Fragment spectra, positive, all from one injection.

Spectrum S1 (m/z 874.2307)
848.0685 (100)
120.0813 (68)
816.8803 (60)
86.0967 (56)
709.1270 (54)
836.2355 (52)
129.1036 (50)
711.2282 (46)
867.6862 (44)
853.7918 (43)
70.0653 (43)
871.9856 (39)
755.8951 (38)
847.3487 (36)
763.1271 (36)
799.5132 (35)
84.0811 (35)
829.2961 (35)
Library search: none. No formula scored well. The spectrum may be mixed. Eluted at 8.6 min. Energy setting: 15.

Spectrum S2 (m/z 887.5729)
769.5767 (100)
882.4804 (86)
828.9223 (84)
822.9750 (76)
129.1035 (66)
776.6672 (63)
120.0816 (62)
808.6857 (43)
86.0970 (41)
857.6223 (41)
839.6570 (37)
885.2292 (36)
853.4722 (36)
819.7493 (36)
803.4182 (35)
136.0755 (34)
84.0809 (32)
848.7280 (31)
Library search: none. No formula scored well. The spectrum may be mixed. Eluted at 8.8 min. Energy setting: 15.

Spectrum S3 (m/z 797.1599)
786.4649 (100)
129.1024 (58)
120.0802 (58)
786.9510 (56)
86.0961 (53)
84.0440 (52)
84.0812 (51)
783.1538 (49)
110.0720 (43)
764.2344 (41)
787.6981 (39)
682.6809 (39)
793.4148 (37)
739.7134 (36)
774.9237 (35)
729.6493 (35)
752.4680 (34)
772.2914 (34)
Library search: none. No formula scored well. The spectrum may be mixed. Eluted at 8.9 min. Energy setting: 15.

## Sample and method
Acquired on: Waters SYNAPT G2-S
